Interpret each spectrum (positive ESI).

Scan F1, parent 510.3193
184.0736:100[C5H15NO4P+] 104.1070:89[C5H14NO+] 492.3092:19[C24H47NO7P+ (loss of H2O)] 86.0965:18[C5H12N+] 493.3126:7 185.0773:6 60.0812:5[C3H10N+] 125.0000:4[C2H6O4P+] 105.1103:4 474.2980:4 165.0910:4
Assignment: Tentatively the lipid LPC 16:1;O (C24H48NO8P, [M+H]+). RT 4.1 min.

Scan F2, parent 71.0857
55.0547:100[C4H7+ (loss of CH4)] 56.9652:70 57.0577:22 67.5103:10 55.0187:5 53.0030:5 53.0394:4 60.9583:4
Assignment: Composition C5H11+; not identified further. RT 4.4 min.

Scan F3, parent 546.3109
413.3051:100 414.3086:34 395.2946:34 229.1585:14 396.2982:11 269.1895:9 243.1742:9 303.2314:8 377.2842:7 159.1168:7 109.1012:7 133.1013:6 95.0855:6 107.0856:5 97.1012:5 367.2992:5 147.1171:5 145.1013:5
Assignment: Ion formula probably C27H48NO8S+. RT 4.4 min.

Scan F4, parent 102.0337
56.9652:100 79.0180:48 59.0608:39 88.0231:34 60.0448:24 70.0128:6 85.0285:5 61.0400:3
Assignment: No confident match or formula. RT 4.4 min.

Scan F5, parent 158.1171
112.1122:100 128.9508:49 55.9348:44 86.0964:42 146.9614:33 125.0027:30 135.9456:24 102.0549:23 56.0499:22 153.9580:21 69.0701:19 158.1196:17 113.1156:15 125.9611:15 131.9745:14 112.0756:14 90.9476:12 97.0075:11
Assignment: C8H16NO2+; most likely C8H15NO2 as [M+H]+. No structure assigned. Some main peaks are unassigned, so the spectrum may be mixed. RT 4.5 min.

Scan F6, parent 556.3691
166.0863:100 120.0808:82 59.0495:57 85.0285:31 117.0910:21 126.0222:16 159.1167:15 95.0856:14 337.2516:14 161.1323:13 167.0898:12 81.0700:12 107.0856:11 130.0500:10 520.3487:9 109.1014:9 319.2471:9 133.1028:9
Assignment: By mass alone: 161.1323 C12H17+, 159.1167 C12H15+, 130.0500 C5H8NO3+, 120.0808 C8H10N+, 109.1014 C8H13+, 107.0856 C8H11+, 95.0856 C7H11+, 85.0285 C4H5O2+, 81.0700 C6H9+, 59.0495 C3H7O+. Often a marker: 120.0808 (phenylalanine immonium); isomers are possible. RT 4.3 min.

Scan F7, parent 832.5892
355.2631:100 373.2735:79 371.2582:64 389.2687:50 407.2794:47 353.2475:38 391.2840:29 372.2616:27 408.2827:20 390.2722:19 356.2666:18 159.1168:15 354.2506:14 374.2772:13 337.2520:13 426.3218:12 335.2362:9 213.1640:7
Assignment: By mass alone: 159.1168 C12H15+. RT 4.1 min.

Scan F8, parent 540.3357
166.0532:100[C5H12NO3S+] 504.3144:38[C29H46NO4S+ (loss of 2 H2O)] 59.0495:24[C3H7O+] 74.0238:22[C2H4NO2+] 75.0265:17[C3H7S+] 126.0220:16[C2H8NO3S+] 440.3158:15[C28H42NO3+] 505.3186:13 339.2681:12[C24H35O+] 321.2570:12 56.0499:11[C3H6N+] 149.0268:10[C5H9O3S+] 159.1167:9[C12H15+] 522.3249:8[C29H48NO5S+ (loss of H2O)] 145.1012:8[C11H13+] 117.0910:7[C6H13O2+] 379.2994:6[C27H39O+] 147.1170:6[C11H15+]
Assignment: Ion formula probably C29H50NO6S+. RT 4.3 min.

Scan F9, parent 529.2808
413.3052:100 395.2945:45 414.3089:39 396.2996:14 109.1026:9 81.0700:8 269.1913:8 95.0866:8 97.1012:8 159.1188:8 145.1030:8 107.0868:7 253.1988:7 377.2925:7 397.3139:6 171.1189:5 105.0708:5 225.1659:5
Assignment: Ion formula probably C27H45O8S+. This ion alone may not settle the call. RT 4.5 min.

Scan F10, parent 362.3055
362.3053:100[C23H40NO2+ precursor] 91.0542:54[C7H7+] 270.2422:25[C16H32NO2+ (loss of C7H8)] 58.0656:19[C3H8N+] 126.0222:6 271.2451:5 92.0575:4 95.0855:2 81.0699:2 57.0703:2
Assignment: Likely C[N+](C)(CCCCCCCCCCCCCC(=O)O)Cc1ccccc1 or a close isomer (C23H40NO2, [M]+). Likely class: Benzene and substituted derivatives. RT 4.4 min.
Chance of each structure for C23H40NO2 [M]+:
  C[N+](C)(CCCCCCCCCCCCCC(=O)O)Cc1ccccc1: 0.76
  other: 0.24

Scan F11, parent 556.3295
502.2990:100[C29H44NO4S+ (loss of 3 H2O)] 267.2102:69[C20H27+] 377.2838:54[C27H37O+] 159.1169:37[C12H15+] 503.3023:34 126.0222:31[C2H8NO3S+] 145.1014:30[C11H13+] 520.3086:29[C29H46NO5S+ (loss of 2 H2O)] 253.1949:27[C19H25+] 349.2889:27[C26H37+] 95.0855:26[C7H11+] 279.2100:21[C21H27+] 109.1014:19[C8H13+] 157.1013:19[C12H13+] 378.2875:18 107.0857:18[C8H11+] 173.1326:18[C13H17+] 268.2139:18
Assignment: C29H50NO7S+; most likely C29H49NO7S as [M+H]+. No structure assigned. Likely class: Steroids and steroid derivatives. RT 4.2 min.

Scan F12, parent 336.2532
319.2330:100 273.2206:91[C19H29O+ (loss of CH5NO2)] 301.2156:69[C20H29O2+ (loss of H2O + NH3)] 255.2100:47[C19H27+ (loss of CH7NO3)] 109.1012:40[C8H13+] 95.0855:37[C7H11+] 320.2290:34 81.0699:30[C6H9+] 107.0855:29[C8H11+] 123.1170:25[C9H15+] 67.0546:24[C5H7+] 149.0963:23[C10H13O+] 159.1169:23[C12H15+] 173.1351:22 133.1029:21 121.1026:21 147.1190:21 193.1255:20
Assignment: C20H34NO3+; most likely C20H30O3 as [M+NH4]+. No structure assigned. Likely class: Prenol lipids. RT 4.5 min.
Chance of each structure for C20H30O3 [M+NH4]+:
  Isosteviol, CC12CCC3C(CCC4C(C)(C(=O)O)CCCC34C)(CC1=O)C2: 0.45
  CC(C)C1=CC2(O)CCC3C(C)(C)CCCC34C(=O)OC24CC1: 0.05
  other: 0.50

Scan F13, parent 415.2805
397.2801:100 133.1013:77[C10H13+] 81.0700:76[C6H9+] 95.0854:75[C7H11+] 379.2621:68 261.1845:66[C17H25O2+] 361.2531:65 121.1012:63[C9H13+] 159.1167:63[C12H15+] 119.0857:61[C9H11+] 247.1693:61[C16H23O2+] 107.0855:60[C8H11+] 145.1013:59[C11H13+] 211.1484:59[C16H19+] 147.1170:59[C11H15+] 109.1013:54[C8H13+] 225.1640:44[C17H21+] 105.0701:43[C8H9+]
Assignment: Ion formula probably C24H40NaO4+. A better scan would help confirm this. RT 4.3 min.

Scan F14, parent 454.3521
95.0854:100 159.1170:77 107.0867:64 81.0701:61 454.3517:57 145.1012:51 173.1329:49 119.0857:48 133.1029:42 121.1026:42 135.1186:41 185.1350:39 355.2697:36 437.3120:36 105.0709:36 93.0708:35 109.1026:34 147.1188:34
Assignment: Composition C26H48NO5+; not identified further. RT 4.3 min.

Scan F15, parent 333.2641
279.2316:100[C18H31O2+ (loss of 3 H2O)] 81.0700:89[C6H9+] 95.0855:85[C7H11+] 109.1013:63[C8H13+] 67.0545:56[C5H7+] 57.0703:48[C4H9+] 287.1990:45 121.1012:43[C9H13+] 113.0961:39[C7H13O+] 135.1170:38[C10H15+] 133.1015:38[C10H13+] 93.0698:33[C7H9+] 123.1171:32[C9H15+] 107.0856:32[C8H11+] 85.0649:31[C5H9O+] 69.0701:29[C5H9+] 85.1011:29[C6H13+] 280.2356:29
Assignment: C18H37O5+; most likely C18H36O5 as [M+H]+. No structure assigned. Likely class: Fatty Acyls. RT 4.5 min.
Chance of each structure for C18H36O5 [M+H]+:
  9,11,12-trihydroxyoctadecanoic acid, CCCCCCC(O)C(O)CC(O)CCCCCCCC(=O)O: 0.09
  10,11,12-trihydroxyoctadecanoic acid, CCCCCCC(O)C(O)C(O)CCCCCCCCC(=O)O: 0.06
  9,10,12-trihydroxyoctadecanoic acid, CCCCCCC(O)CC(O)C(O)CCCCCCCC(=O)O: 0.05
  other: 0.80

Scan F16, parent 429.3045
375.2801:100 389.2693:90 357.2693:85 159.1168:69[C12H15+] 353.2476:63 95.0854:60[C7H11+] 145.1013:55[C11H13+] 147.1170:52[C11H15+] 161.1327:49[C12H17+] 107.0868:49 135.1170:46[C10H15+] 133.1014:45[C10H13+] 119.0858:45[C9H11+] 81.0700:45[C6H9+] 121.1013:42[C9H13+] 109.1013:39[C8H13+] 371.2576:39 335.2372:38
Assignment: Ion formula probably C21H41N4O5+. This spectrum alone may not be enough to confirm it. RT 4.3 min.

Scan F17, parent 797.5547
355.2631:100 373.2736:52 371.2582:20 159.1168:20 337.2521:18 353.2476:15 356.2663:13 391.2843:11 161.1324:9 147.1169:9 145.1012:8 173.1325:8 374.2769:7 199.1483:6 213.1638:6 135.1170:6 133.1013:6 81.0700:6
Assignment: By mass alone: 173.1325 C13H17+, 161.1324 C12H17+, 159.1168 C12H15+, 147.1169 C11H15+, 145.1012 C11H13+, 135.1170 C10H15+, 133.1013 C10H13+, 81.0700 C6H9+. RT 4.1 min.

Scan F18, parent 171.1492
89.0709:100[C3H9N2O+ (loss of C6H10)] 171.1492:100[C9H19N2O+ precursor] 72.0446:65[C3H6NO+ (loss of C6H13N)] 83.0856:20[C6H11+ (loss of C3H8N2O)] 148.9772:12 150.0143:12 55.0547:8[C4H7+] 122.0209:6 69.0707:6[C5H9+] 130.9681:5 86.0972:5[C5H12N+ (loss of C4H7NO)] 126.0926:4 90.0753:4
Assignment: Tentatively 3-Cyclohexyl-1,1-dimethylurea, CN(C)C(=O)NC1CCCCC1 (C9H18N2O, [M+H]+). Likely class: Organic carbonic acids and derivatives. RT 4.4 min.
Chance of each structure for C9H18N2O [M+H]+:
  3-Cyclohexyl-1,1-dimethylurea, CN(C)C(=O)NC1CCCCC1: 0.63
  other: 0.37

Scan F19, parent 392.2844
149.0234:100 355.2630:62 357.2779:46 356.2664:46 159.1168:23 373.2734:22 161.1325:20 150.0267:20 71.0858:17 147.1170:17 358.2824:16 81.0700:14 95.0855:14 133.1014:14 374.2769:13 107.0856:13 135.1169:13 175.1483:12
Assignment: Ion formula probably C24H39O4+. The selected precursor is its M+1 isotope peak. RT 4.4 min.

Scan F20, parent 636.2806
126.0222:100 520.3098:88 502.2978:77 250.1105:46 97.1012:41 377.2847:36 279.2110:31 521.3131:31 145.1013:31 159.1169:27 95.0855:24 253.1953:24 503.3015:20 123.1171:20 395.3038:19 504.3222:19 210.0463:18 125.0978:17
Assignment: By mass alone: 159.1169 C12H15+, 145.1013 C11H13+, 123.1171 C9H15+, 97.1012 C7H13+, 95.0855 C7H11+. RT 4.2 min.

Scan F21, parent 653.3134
238.1073:100[C12H16NO4+] 520.3090:54[C25H46NO10+] 126.0224:30[C2H8NO3S+] 502.2976:30[C26H46O7S+•] 301.1537:25[C17H21N2O3+] 250.1147:20 239.1112:19 504.3146:16 521.3157:14[C26H49O8S+] 377.2846:13 503.3026:13 279.2147:11[C18H31S+] 395.3020:10[C20H43O7+] 97.1021:10[C7H13+] 159.1190:9 206.0844:9[C8H16NO3S+] 145.1029:9 522.3264:8
Assignment: Ion formula probably C29H53N2O10S2+. This ion alone may not settle the call. RT 4.2 min.

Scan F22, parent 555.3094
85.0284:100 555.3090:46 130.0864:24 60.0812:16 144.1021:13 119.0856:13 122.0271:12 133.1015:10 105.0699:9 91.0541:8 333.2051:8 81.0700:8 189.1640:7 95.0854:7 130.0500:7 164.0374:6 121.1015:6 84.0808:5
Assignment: By mass alone: 133.1015 C10H13+, 130.0500 C5H8NO3+, 121.1015 C9H13+, 119.0856 C9H11+, 105.0699 C8H9+, 95.0854 C7H11+, 91.0541 C7H7+, 85.0284 C4H5O2+, 84.0808 C5H10N+, 81.0700 C6H9+, 60.0812 C3H10N+. Often a marker: 85.0284 (the acylcarnitine marker); isomers are possible. Ranked ion formulas (unconfirmed): C28H47N2O7S+ (score 0.08, explains 100%). RT 4.4 min.

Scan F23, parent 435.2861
139.0505:100[C6H7N2O2+] 435.2858:73[C24H39N2O5+ precursor] 121.0398:25[C6H5N2O+] 417.2751:17[C24H37N2O4+ (loss of H2O)] 121.1014:15[C9H13+] 139.1120:11[C9H15O+] 81.0700:11[C6H9+] 95.0856:8[C7H11+] 69.0702:8[C5H9+] 140.0542:7 418.2786:6 93.0699:6[C7H9+] 97.1012:4[C7H13+] 67.0545:4[C5H7+] 109.1014:4 203.1280:3
Assignment: C24H39N2O5+; most likely C24H38N2O5 as [M+H]+. No structure assigned. RT 4.4 min.

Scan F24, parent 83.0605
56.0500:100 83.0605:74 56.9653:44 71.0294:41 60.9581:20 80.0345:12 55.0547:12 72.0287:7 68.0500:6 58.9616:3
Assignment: Composition C4H7N2+; not identified further. A better scan would help confirm this. RT 4.5 min.

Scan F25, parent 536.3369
184.0735:100[C5H15NO4P+] 104.1070:58[C5H14NO+] 86.0965:16[C5H12N+] 518.3243:11[C26H49NO7P+ (loss of H2O)] 185.0768:5 124.9998:5[C2H6O4P+] 60.0811:4[C3H10N+] 519.3278:4 126.0219:4 105.1102:3
Assignment: Tentatively the lipid LPC 18:2;O (C26H50NO8P, [M+H]+). RT 4.4 min.

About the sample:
Organism or sample type: Mus musculus
Mass spectrometer: Q-Exactive
Preparation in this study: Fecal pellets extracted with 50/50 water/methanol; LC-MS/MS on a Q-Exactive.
Sample metadata: time: collection 13; cage: 3; dose: 8 weeks; extract: 50/50 water/methanol; medium: high-fat diet; material: feces; genotype: LDLR knockout; treatment: room air control; latitude and longitude as deposited: 32.84 N, 117.26 W; setting: On counter
Project: Mouse Fecal Metabolites
